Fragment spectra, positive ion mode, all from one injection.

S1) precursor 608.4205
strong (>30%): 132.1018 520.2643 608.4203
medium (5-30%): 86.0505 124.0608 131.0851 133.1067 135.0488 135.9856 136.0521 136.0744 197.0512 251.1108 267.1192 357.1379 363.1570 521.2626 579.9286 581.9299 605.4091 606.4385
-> No annotation. Retention 351 s.

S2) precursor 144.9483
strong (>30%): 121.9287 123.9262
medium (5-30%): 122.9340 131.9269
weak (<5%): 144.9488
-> Reads as inorganic or metal-containing ion. Retention 262 s.

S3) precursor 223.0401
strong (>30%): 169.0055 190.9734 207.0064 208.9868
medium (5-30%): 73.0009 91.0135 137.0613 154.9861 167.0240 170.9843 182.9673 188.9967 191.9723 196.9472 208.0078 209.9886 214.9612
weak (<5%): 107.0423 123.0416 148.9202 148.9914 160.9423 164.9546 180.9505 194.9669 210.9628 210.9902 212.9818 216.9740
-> Reads as inorganic or metal-containing ion. Retention 200 s.

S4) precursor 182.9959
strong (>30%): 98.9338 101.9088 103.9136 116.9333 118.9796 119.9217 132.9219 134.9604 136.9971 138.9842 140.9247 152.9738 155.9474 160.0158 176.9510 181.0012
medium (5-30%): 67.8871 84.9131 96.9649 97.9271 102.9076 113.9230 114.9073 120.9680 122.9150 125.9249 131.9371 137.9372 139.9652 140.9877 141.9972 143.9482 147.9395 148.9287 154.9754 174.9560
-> Reads as inorganic or metal-containing ion. Retention 548 s.

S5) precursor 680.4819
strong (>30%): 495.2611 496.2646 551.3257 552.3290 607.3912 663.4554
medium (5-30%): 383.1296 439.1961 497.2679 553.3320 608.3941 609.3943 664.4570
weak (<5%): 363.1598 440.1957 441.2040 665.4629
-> Tentative composition C42H67NO4P+. This ion alone may not settle the call. Retention 325 s.

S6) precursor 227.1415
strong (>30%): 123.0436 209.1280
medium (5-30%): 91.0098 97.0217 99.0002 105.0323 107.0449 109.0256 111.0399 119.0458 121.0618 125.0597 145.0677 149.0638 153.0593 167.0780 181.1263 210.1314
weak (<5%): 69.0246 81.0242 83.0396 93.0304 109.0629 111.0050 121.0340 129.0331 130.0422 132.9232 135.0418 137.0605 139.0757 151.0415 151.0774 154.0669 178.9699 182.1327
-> No confident match or formula. Retention 171 s.

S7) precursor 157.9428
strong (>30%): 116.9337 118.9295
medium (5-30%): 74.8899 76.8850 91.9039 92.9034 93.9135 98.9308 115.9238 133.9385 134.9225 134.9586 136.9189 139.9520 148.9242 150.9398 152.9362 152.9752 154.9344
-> Reads as inorganic or metal-containing ion. Retention 538 s.

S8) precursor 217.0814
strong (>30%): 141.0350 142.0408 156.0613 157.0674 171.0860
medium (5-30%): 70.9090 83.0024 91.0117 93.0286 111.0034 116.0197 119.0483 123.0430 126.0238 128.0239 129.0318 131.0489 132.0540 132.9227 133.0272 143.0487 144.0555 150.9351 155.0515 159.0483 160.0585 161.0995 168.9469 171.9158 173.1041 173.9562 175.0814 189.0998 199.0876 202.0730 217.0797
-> Not annotated. Retention 186 s.

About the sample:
Acquired on: impact HD
Study design: and exo-metabolomes of different Pseudo-nitzschia multistriata diatom strains were profiled by LC-MS/MS. Cell pellets (endometabolome) and culture medium extracts (exometabolome) from many strains were analysed, together with medium blanks and QC runs.
Run details: run type: blank
Study: Pseudo-nitzschia multistriata
Tags: Pseudo-nitzschia, Natural Products, Endometabolome, Exometabolome
